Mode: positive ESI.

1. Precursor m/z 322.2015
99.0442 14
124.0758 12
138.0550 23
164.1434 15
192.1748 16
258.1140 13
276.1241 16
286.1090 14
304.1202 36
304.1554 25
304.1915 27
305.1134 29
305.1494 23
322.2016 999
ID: Best ion formula, uncertain: C18H28NO4+. A better scan would help confirm this. Observed at 183 s.

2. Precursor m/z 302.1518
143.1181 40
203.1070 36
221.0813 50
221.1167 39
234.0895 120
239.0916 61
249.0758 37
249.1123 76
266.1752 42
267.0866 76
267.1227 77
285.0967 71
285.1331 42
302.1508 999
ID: Probably not a sample metabolite as such: calcium adduct ion, CaC12H26N2O4+. Observed at 186 s.

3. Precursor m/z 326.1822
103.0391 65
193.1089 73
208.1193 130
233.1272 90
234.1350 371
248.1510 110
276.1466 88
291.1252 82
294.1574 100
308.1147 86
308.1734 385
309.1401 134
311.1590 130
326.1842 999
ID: Ion C14H24N5O4+, likely [M+H]+ of C14H23N5O4; structure open. A better scan would help confirm this. Observed at 206 s.
Annotated peaks: m/z 103.0391 C4H7O3+ | m/z 193.1089 C9H13N4O+ | m/z 208.1193 C9H14N5O+ | m/z 233.1272 C11H15N5O+• | m/z 234.1350 C11H16N5O+ loss of C3H8O3 | m/z 248.1510 C12H18N5O+ loss of C2H6O3 | m/z 276.1466 C13H18N5O2+ loss of CH6O2 | m/z 311.1590 C13H21N5O4+• | m/z 326.1842 precursor

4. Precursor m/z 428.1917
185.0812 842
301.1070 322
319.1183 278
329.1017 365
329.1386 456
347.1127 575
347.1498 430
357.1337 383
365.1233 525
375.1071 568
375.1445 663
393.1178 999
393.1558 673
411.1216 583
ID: Ion C20H30NO9+, likely [M+NH4]+ of C20H26O9; structure open. Observed at 223 s.
Annotated peaks: m/z 185.0812 C9H13O4+ | m/z 301.1070 C17H17O5+ | m/z 319.1183 C17H19O6+ | m/z 329.1017 C18H17O6+ loss of C2H13NO3 | m/z 329.1386 C19H21O5+ loss of CH9NO4 | m/z 347.1127 C18H19O7+ loss of C2H11NO2 | m/z 347.1498 C19H23O6+ loss of CH7NO3 | m/z 357.1337 C20H21O6+ loss of H9NO3 | m/z 365.1233 C18H21O8+ loss of C2H9NO | m/z 375.1445 C20H23O7+ loss of 2 H2O + NH3 | m/z 393.1558 C20H25O8+ loss of H2O + NH3

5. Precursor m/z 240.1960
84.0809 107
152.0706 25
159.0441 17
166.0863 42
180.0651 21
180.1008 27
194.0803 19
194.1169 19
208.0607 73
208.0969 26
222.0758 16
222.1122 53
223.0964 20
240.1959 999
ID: Best ion formula, uncertain: C14H26NO2+. May be an in-source fragment. Observed at 227 s.

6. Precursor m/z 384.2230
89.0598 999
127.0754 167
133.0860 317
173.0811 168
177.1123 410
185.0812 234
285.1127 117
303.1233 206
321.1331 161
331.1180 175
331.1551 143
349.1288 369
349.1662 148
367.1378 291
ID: Ion C16H34NO9+, likely [M+NH4]+ of C16H30O9; structure open. Observed at 264 s.
Annotated peaks: m/z 89.0598 C4H9O2+ | m/z 127.0754 C7H11O2+ | m/z 133.0860 C6H13O3+ | m/z 173.0811 C8H13O4+ | m/z 177.1123 C8H17O4+ | m/z 185.0812 C9H13O4+

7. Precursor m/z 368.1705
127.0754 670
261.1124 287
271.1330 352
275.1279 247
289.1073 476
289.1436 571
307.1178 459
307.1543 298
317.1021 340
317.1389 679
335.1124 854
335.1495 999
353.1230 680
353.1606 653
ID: Best ion formula, uncertain: C18H26NO7+. Observed at 268 s.
Annotated peaks: m/z 127.0754 C7H11O2+ | m/z 261.1124 C15H17O4+ | m/z 271.1330 C17H19O3+ loss of CH7NO4 | m/z 275.1279 C16H19O4+ loss of C2H7NO3 | m/z 289.1073 C16H17O5+ loss of C2H9NO2 | m/z 289.1436 C17H21O4+ loss of CH5NO3 | m/z 307.1178 C16H19O6+ loss of C2H7NO | m/z 307.1543 C17H23O5+ loss of CH3NO2

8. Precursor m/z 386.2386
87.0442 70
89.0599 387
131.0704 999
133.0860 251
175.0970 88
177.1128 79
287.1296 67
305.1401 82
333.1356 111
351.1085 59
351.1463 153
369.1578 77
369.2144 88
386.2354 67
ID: Ion C16H36NO9+, likely [M+NH4]+ of C16H32O9; structure open. A better scan would help confirm this. Observed at 269 s.
Annotated peaks: m/z 87.0442 C4H7O2+ | m/z 89.0599 C4H9O2+ | m/z 131.0704 C6H11O3+ | m/z 133.0860 C6H13O3+ | m/z 175.0970 C8H15O4+ | m/z 177.1128 C8H17O4+ | m/z 386.2354 precursor
Structure candidates for C16H32O9 [M+NH4]+, most likely first: COC(=O)CCOCCOCCOCCOCCOCCOCCO 0.24 | something else 0.76

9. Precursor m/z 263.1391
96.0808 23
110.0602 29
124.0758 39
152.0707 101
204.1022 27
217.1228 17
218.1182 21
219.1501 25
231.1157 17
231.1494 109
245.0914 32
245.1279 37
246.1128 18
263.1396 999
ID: Best ion formula, uncertain: C14H19N2O3+. A better scan would help confirm this. Observed at 269 s.
Annotated peaks: m/z 96.0808 C6H10N+ | m/z 110.0602 C6H8NO+ | m/z 124.0758 C7H10NO+ | m/z 152.0707 C8H10NO2+ | m/z 204.1022 C12H14NO2+ loss of C2H5NO | m/z 218.1182 C13H16NO2+ loss of CH3NO | m/z 219.1501 C13H19N2O+ loss of CO2 | m/z 245.1279 C14H17N2O2+ loss of H2O | m/z 246.1128 C14H16NO3+ loss of NH3 | m/z 263.1396 precursor

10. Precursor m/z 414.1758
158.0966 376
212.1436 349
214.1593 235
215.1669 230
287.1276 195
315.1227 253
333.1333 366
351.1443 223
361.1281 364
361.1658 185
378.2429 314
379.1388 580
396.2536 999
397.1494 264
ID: Composition C19H28NO9+; not identified further. Observed at 270 s.
Annotated peaks: m/z 158.0966 C11H12N+ | m/z 212.1436 C15H18N+ | m/z 214.1593 C15H20N+ | m/z 215.1669 C15H21N+• | m/z 287.1276 C17H19O4+ | m/z 315.1227 C18H19O5+ loss of CH9NO4 | m/z 333.1333 C18H21O6+ loss of CH7NO3 | m/z 351.1443 C18H23O7+ loss of CH5NO2 | m/z 361.1281 C19H21O7+ loss of 2 H2O + NH3 | m/z 379.1388 C19H23O8+ loss of H2O + NH3 | m/z 397.1494 C19H25O9+ loss of NH3

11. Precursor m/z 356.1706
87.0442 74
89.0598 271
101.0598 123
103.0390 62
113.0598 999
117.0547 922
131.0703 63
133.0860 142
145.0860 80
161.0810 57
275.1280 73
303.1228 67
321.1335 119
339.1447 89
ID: Ion C17H26NO7+, likely [M+NH4]+ of C17H22O7; structure open. A better scan would help confirm this. Observed at 277 s.
Annotated peaks: m/z 87.0442 C4H7O2+ | m/z 89.0598 C4H9O2+ | m/z 101.0598 C5H9O2+ | m/z 103.0390 C4H7O3+ | m/z 113.0598 C6H9O2+ | m/z 117.0547 C5H9O3+ | m/z 131.0703 C6H11O3+ | m/z 133.0860 C6H13O3+ | m/z 145.0860 C7H13O3+ | m/z 161.0810 C7H13O4+ | m/z 275.1280 C16H19O4+ loss of CH7NO3 | m/z 303.1228 C17H19O5+ loss of 2 H2O + NH3 | m/z 321.1335 C17H21O6+ loss of H2O + NH3 | m/z 339.1447 C17H23O7+ loss of NH3

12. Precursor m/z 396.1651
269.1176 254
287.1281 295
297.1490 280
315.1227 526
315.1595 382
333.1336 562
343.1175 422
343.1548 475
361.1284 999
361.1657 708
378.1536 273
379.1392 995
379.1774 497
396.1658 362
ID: Ion C19H26NO8+, likely [M+NH4]+ of C19H22O8; structure open. Observed at 284 s.
Annotated peaks: m/z 269.1176 C17H17O3+ | m/z 287.1281 C17H19O4+ | m/z 315.1227 C18H19O5+ loss of CH7NO3 | m/z 333.1336 C18H21O6+ loss of CH5NO2 | m/z 343.1175 C19H19O6+ loss of 2 H2O + NH3 | m/z 361.1284 C19H21O7+ loss of H2O + NH3 | m/z 379.1392 C19H23O8+ loss of NH3 | m/z 396.1658 precursor

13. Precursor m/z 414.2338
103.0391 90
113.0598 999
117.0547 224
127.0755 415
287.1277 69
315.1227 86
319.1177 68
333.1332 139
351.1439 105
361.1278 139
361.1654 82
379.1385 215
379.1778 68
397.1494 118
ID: Best ion formula, uncertain: C17H36NO10+. Observed at 287 s.
Annotated peaks: m/z 103.0391 C4H7O3+ | m/z 113.0598 C6H9O2+ | m/z 117.0547 C5H9O3+ | m/z 127.0755 C7H11O2+

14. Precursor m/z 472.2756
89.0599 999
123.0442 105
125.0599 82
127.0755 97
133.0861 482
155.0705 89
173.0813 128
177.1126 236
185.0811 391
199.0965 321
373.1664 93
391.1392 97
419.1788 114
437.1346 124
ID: Tentatively O=C(O)CCCCC(=O)OCCOCCOCCOCCOCCOCCOCCO or a related isomer (C20H38O11, [M+NH4]+). A better scan would help confirm this. Observed at 289 s.
Annotated peaks: m/z 89.0599 C4H9O2+ | m/z 123.0442 C7H7O2+ | m/z 125.0599 C7H9O2+ | m/z 127.0755 C7H11O2+ | m/z 133.0861 C6H13O3+ | m/z 155.0705 C8H11O3+ | m/z 173.0813 C8H13O4+ | m/z 177.1126 C8H17O4+ | m/z 185.0811 C9H13O4+ | m/z 199.0965 C10H15O4+
Structure candidates for C20H38O11 [M+NH4]+, most likely first: O=C(O)CCCCC(=O)OCCOCCOCCOCCOCCOCCOCCO 0.38 | something else 0.62

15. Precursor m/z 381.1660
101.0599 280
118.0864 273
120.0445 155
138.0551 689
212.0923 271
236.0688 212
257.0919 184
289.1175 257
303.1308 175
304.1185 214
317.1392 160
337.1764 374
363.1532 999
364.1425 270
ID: Ion C18H25N2O7+, likely [M+H]+ of C18H24N2O7; structure open. A better scan would help confirm this. Observed at 296 s.
Annotated peaks: m/z 101.0599 C5H9O2+ | m/z 118.0864 C5H12NO2+ | m/z 120.0445 C7H6NO+ | m/z 138.0551 C7H8NO2+ | m/z 212.0923 C10H14NO4+ | m/z 236.0688 C12H12O5+• | m/z 303.1308 C13H21NO7+• | m/z 304.1185 C16H18NO5+ loss of C2H7NO2 | m/z 337.1764 C17H25N2O5+ loss of CO2

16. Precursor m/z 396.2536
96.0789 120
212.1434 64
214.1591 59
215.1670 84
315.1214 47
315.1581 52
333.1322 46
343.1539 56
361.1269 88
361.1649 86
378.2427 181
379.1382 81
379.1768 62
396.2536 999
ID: Composition C25H34NO3+; not identified further. Observed at 310 s.

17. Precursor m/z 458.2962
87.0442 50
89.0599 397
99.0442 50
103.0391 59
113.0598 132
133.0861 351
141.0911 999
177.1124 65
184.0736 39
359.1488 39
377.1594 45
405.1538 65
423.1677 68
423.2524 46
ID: Ion C20H44NO10+, likely [M+NH4]+ of C20H40O10; structure open. Observed at 311 s.
Annotated peaks: m/z 87.0442 C4H7O2+ | m/z 89.0599 C4H9O2+ | m/z 99.0442 C5H7O2+ | m/z 103.0391 C4H7O3+ | m/z 113.0598 C6H9O2+ | m/z 133.0861 C6H13O3+ | m/z 141.0911 C8H13O2+ | m/z 177.1124 C8H17O4+

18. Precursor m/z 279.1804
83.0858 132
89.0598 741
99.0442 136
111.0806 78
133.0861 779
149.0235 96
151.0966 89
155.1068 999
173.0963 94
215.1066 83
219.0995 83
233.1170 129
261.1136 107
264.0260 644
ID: Best ion formula, uncertain: C13H27O6+. Observed at 312 s.

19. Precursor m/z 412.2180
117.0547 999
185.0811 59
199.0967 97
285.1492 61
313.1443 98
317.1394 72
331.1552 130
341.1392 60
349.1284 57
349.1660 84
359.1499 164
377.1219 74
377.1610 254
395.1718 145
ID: Small ions: 117.0547 C5H9O3+. Observed at 321 s.

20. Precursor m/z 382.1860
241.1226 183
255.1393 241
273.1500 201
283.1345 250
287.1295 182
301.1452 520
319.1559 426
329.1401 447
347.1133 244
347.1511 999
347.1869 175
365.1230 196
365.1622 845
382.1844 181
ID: Ion C19H28NO7+, likely [M+NH4]+ of C19H24O7; structure open. Observed at 323 s.

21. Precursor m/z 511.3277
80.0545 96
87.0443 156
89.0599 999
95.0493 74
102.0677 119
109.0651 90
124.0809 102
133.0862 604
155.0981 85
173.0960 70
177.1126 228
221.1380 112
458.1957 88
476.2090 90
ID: Formula candidates: C28H47O8+, score 0.28. Small ions: 133.0862 C6H13O3+, 109.0651 C7H9O+, 95.0493 C6H7O+, 89.0599 C4H9O2+, 87.0443 C4H7O2+. Possible markers: 133.0862 (polyethylene glycol unit), 89.0599 (polyethylene glycol unit). Observed at 324 s.

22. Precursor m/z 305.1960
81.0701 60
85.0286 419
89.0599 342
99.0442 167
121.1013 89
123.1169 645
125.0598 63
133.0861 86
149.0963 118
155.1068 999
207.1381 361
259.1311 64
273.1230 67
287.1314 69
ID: Ion C15H29O6+, likely [M+H]+ of C15H28O6; structure open. Observed at 325 s.
Annotated peaks: m/z 81.0701 C6H9+ | m/z 85.0286 C4H5O2+ | m/z 89.0599 C4H9O2+ | m/z 99.0442 C5H7O2+ | m/z 121.1013 C9H13+ | m/z 123.1169 C9H15+ | m/z 125.0598 C7H9O2+ | m/z 133.0861 C6H13O3+ | m/z 149.0963 C10H13O+ | m/z 155.1068 C9H15O2+ | m/z 207.1381 C13H19O2+ loss of C2H10O4

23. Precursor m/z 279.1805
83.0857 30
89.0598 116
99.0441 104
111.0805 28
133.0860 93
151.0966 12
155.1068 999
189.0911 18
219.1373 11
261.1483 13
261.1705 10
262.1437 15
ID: Best ion formula, uncertain: C13H27O6+. This ion alone may not settle the call. Some main peaks are unassigned, so the spectrum may be mixed. Observed at 338 s.

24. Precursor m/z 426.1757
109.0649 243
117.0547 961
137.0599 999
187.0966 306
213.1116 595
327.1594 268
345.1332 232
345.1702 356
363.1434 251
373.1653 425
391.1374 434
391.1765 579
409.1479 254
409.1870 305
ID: Best ion formula, uncertain: C20H28NO9+. Observed at 344 s.
Annotated peaks: m/z 109.0649 C7H9O+ | m/z 117.0547 C5H9O3+ | m/z 137.0599 C8H9O2+ | m/z 187.0966 C9H15O4+ | m/z 213.1116 C11H17O4+ | m/z 345.1332 C19H21O6+ loss of CH7NO3 | m/z 363.1434 C19H23O7+ loss of CH5NO2

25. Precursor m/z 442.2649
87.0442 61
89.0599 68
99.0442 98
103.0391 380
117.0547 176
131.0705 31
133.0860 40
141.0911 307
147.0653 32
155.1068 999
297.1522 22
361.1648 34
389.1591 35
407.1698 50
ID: Best ion formula, uncertain: C19H40NO10+. Observed at 354 s.
Annotated peaks: m/z 87.0442 C4H7O2+ | m/z 89.0599 C4H9O2+ | m/z 99.0442 C5H7O2+ | m/z 103.0391 C4H7O3+ | m/z 117.0547 C5H9O3+ | m/z 133.0860 C6H13O3+ | m/z 141.0911 C8H13O2+ | m/z 155.1068 C9H15O2+

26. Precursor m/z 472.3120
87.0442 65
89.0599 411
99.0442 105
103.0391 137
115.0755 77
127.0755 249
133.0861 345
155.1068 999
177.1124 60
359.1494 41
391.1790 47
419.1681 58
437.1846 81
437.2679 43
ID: Ion C21H46NO10+, likely [M+NH4]+ of C21H42O10; structure open. Observed at 354 s.
Annotated peaks: m/z 87.0442 C4H7O2+ | m/z 89.0599 C4H9O2+ | m/z 99.0442 C5H7O2+ | m/z 103.0391 C4H7O3+ | m/z 115.0755 C6H11O2+ | m/z 127.0755 C7H11O2+ | m/z 133.0861 C6H13O3+ | m/z 155.1068 C9H15O2+ | m/z 177.1124 C8H17O4+

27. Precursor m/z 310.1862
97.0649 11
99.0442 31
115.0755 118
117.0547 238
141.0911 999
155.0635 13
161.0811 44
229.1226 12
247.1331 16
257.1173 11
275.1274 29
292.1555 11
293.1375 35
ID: Ion C13H28NO7+, likely [M+NH4]+ of C13H24O7; structure open. A better scan would help confirm this. Observed at 355 s.
Annotated peaks: m/z 115.0755 C6H11O2+ | m/z 117.0547 C5H9O3+ | m/z 141.0911 C8H13O2+ | m/z 161.0811 C7H13O4+

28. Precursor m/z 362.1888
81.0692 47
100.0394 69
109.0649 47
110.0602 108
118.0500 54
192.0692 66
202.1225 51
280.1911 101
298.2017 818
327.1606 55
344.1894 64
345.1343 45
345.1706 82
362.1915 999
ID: Small ions: 118.0500 C4H8NO3+, 110.0602 C6H8NO+, 109.0649 C7H9O+, 100.0394 C4H6NO2+. Observed at 363 s.

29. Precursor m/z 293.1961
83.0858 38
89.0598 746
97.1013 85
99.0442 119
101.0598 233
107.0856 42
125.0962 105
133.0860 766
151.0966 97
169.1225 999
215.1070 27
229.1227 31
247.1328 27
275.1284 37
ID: Ion C14H29O6+, likely [M+H]+ of C14H28O6; structure open. Observed at 364 s.
Annotated peaks: m/z 89.0598 C4H9O2+ | m/z 97.1013 C7H13+ | m/z 99.0442 C5H7O2+ | m/z 101.0598 C5H9O2+ | m/z 107.0856 C8H11+ | m/z 125.0962 C8H13O+ | m/z 133.0860 C6H13O3+ | m/z 151.0966 C6H15O4+

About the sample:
Source given for the study: Ocean Environmental Samples
MS platform: Q Exactive
Method: Q Exactive
Title: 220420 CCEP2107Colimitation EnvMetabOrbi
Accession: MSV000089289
